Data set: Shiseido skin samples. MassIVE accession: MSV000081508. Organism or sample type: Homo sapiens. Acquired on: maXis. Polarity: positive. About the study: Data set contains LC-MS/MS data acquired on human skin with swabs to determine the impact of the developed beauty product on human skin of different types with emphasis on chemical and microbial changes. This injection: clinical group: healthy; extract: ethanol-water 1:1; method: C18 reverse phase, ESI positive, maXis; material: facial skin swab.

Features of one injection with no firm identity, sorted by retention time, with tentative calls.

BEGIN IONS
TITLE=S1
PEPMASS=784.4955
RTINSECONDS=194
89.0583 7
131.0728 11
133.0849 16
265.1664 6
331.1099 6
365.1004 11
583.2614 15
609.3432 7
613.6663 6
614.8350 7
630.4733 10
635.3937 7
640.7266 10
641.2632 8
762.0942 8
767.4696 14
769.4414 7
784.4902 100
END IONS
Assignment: Ion formula probably C34H74NO18+. This scan alone may not settle the call.

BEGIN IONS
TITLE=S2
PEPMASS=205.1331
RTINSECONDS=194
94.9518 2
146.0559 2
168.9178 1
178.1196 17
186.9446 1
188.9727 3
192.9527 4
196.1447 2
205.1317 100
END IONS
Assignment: The ion is C10H18N2NaO+. This scan alone may not settle the call. Confidence 0.90.
Peak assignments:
205.1317 precursor
178.1196 C9H17NNaO+ loss of HCN
146.0559 C7H9NNaO+ loss of C3H9N

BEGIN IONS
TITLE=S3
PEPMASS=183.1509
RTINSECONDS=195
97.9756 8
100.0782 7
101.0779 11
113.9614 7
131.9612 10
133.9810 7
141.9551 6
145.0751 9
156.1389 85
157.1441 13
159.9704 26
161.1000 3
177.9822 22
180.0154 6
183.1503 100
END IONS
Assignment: The ion is C10H19N2O+. This scan alone may not settle the call.

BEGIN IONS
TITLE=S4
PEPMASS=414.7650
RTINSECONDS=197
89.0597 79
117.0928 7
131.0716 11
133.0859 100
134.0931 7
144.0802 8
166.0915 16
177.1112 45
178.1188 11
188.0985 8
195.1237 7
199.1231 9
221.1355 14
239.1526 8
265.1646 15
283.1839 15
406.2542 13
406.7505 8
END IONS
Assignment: Fragments with one fitting formula: 117.0928 C6H13O2+, 89.0597 C4H9O2+. No formula scored well. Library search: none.

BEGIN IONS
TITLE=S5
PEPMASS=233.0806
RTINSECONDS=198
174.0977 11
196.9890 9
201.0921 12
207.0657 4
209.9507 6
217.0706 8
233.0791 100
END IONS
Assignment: Ion formula probably C11H14NaO4+. Another ion of the same compound would help confirm this.

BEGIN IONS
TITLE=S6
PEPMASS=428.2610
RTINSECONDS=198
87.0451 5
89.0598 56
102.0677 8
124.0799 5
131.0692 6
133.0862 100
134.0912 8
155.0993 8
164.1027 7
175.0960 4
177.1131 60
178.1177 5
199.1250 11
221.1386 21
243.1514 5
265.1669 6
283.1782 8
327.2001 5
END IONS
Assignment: Fragments with one fitting formula: 89.0598 C4H9O2+, 87.0451 C4H7O2+. No formula scored well. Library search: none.

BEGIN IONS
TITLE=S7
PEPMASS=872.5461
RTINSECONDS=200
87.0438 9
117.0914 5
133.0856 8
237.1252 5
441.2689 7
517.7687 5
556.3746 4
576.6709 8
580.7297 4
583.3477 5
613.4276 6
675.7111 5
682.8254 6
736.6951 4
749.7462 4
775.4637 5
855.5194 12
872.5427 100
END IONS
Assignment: Ion formula probably C38H82NO20+. This scan alone may not settle the call.

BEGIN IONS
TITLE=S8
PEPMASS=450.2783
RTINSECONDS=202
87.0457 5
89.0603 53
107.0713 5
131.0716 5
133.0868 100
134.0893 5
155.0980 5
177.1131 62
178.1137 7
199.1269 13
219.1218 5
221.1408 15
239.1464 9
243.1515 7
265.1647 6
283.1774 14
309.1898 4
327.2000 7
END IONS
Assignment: Fragments with one fitting formula: 89.0603 C4H9O2+, 87.0457 C4H7O2+. No formula scored well. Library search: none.

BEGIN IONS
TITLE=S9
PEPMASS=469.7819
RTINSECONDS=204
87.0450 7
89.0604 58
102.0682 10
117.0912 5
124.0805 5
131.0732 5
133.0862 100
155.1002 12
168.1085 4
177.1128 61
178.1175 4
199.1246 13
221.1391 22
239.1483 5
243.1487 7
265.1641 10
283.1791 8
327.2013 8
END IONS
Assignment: Fragments with one fitting formula: 89.0604 C4H9O2+, 87.0450 C4H7O2+. No formula scored well. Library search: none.

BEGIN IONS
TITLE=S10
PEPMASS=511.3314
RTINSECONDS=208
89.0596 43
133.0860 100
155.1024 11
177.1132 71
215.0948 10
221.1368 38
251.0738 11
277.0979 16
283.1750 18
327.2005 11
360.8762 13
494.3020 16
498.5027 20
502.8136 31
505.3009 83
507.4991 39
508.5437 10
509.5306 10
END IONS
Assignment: Mass differences fit NH3 to 494.3020. Fragments with one fitting formula: 89.0596 C4H9O2+. No formula scored well. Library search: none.

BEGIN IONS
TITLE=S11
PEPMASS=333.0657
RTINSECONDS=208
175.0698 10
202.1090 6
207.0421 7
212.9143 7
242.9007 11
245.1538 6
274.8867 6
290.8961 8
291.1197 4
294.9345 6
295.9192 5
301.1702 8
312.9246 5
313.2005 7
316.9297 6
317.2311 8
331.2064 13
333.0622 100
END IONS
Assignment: Ion formula probably C12H14N4NaO4S+. Another ion of the same compound would help confirm this.

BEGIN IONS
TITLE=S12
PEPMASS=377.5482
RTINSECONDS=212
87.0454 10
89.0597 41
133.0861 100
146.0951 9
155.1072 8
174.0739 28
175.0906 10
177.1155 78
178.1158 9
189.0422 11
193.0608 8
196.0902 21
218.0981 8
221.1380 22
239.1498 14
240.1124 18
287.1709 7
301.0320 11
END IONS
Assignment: Fragments with one fitting formula: 89.0597 C4H9O2+, 87.0454 C4H7O2+. No formula scored well. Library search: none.

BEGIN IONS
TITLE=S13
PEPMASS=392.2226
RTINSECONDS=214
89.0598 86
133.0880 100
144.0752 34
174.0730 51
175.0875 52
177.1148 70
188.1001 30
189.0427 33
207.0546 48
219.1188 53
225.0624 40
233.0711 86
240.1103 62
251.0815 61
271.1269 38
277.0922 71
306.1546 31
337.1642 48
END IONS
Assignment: Fragments with one fitting formula: 144.0752 C5H10N3O2+, 89.0598 C4H9O2+. No formula scored well. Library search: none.

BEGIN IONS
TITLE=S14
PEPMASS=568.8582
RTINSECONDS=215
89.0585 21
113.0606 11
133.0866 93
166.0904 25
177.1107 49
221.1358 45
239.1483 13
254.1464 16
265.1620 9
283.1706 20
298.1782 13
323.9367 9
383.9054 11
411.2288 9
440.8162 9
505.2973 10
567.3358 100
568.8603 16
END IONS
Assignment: Fragments with one fitting formula: 89.0585 C4H9O2+. No formula scored well. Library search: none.

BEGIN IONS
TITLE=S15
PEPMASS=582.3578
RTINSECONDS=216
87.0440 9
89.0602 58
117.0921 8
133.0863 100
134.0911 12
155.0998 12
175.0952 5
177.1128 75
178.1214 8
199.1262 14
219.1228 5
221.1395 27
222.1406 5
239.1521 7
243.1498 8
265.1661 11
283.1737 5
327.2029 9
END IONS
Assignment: Fragments with one fitting formula: 89.0602 C4H9O2+, 87.0440 C4H7O2+. No formula scored well. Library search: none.
